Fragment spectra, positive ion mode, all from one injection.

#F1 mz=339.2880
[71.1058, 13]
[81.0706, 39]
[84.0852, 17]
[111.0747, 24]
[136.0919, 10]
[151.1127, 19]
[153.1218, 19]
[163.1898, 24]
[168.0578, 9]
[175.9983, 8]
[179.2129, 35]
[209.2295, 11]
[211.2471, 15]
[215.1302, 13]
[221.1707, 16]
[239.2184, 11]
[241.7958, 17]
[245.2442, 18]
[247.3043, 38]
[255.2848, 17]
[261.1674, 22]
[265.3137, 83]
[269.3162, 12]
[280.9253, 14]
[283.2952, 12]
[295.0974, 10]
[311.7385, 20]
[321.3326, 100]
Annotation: Fragments with one fitting formula: 81.0706 C6H9+. tR 11.2 min.

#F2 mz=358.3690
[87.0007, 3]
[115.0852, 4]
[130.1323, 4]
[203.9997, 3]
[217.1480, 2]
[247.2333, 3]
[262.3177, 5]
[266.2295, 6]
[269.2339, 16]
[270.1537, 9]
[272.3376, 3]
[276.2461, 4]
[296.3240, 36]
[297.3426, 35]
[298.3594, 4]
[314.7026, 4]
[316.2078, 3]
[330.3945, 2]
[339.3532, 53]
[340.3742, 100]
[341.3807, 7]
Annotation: Tentative composition C22H48NO2+. Much of the strong signal is not assigned to this ion. tR 11.3 min.

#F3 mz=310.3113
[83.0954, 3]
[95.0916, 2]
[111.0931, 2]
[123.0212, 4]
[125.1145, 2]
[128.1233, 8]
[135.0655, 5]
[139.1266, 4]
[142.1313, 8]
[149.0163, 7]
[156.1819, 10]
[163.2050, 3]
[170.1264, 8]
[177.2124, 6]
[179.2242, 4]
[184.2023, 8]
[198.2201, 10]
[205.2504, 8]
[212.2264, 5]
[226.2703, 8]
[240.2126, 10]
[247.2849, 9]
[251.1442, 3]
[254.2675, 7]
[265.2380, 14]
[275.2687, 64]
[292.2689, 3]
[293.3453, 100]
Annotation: Tentative composition C20H40NO+. This scan alone may not settle the call. Much of the strong signal is not assigned to this ion. tR 11.4 min.

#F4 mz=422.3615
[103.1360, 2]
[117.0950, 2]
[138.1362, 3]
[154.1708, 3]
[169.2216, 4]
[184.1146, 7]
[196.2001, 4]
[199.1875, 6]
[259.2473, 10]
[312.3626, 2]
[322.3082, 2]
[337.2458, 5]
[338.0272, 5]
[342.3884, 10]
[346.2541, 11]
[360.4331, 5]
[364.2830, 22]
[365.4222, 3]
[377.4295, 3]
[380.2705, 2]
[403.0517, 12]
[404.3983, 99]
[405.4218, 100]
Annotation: Ion formula C24H49NNaO3+; adduct and structure open. This ion alone may not settle the call. Much of the strong signal is not assigned to this ion. tR 11.6 min.

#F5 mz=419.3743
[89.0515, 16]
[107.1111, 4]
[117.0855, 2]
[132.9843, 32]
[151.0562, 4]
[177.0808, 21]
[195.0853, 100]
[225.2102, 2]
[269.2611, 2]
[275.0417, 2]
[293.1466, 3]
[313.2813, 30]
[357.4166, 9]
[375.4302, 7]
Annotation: Ion formula C24H51O5+; adduct and structure open. This scan alone may not settle the call. Much of the strong signal is not assigned to this ion. tR 11.6 min.

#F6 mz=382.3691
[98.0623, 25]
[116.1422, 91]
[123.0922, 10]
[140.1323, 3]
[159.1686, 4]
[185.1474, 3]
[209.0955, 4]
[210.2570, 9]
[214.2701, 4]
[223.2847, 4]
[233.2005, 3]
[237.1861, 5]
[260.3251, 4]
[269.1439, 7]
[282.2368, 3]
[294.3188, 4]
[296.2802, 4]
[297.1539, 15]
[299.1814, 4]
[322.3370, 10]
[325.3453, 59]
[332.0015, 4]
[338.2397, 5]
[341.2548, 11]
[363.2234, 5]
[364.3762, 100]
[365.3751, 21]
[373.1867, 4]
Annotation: Tentative composition C24H48NO2+. This scan alone may not settle the call. tR 11.6 min.

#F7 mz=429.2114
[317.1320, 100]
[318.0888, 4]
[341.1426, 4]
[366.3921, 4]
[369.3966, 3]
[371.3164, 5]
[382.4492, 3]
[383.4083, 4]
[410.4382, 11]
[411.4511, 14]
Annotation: Tentative composition C20H38NaO4S2+. This scan alone may not settle the call. Much of the strong signal is not assigned to this ion. tR 11.7 min.

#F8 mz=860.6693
[97.1015, 14] "C7H13+"
[98.0854, 3]
[104.0893, 3]
[106.9981, 3]
[111.1168, 8] "C8H15+"
[117.0913, 13] "C6H13O2+"
[125.1326, 3]
[131.0705, 6] "C6H11O3+"
[133.0864, 100] "C6H13O3+"
[144.1079, 3]
[177.1126, 28] "C8H17O4+"
[248.8642, 4]
[269.1046, 3]
[318.2991, 3]
[331.9515, 3]
[335.2236, 5] "C20H31O4+"
[350.9661, 3]
[418.2455, 3]
[454.1808, 3]
[566.1172, 3]
[586.6603, 3]
[602.2908, 3]
[655.1974, 4]
[659.6486, 3]
[679.2302, 3]
[762.8765, 5]
[797.0810, 4]
[849.8759, 3]
Annotation: [M+NH4]+ of C44H90O14; a weak lead is CCCCCCCCCCCCCCCCCCOCCOCCOCCOCCOCCOCCOCCOCCOCCOCCOCCOCCOCCO or something close to it. Class: Organooxygen compounds. tR 11.7 min.
Ranked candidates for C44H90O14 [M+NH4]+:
- CCCCCCCCCCCCCCCCCCOCCOCCOCCOCCOCCOCCOCCOCCOCCOCCOCCOCCOCCO, p=0.51
- none of these, p=0.49

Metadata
Species: Homo sapiens
Instrument: LTQ Orbitrap Velos
Study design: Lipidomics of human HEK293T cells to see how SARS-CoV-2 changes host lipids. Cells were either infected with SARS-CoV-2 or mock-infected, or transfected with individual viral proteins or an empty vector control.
Treatment: GFP plasmid
Strain: HEK293T
Time: 48 h
Material: cells
Project: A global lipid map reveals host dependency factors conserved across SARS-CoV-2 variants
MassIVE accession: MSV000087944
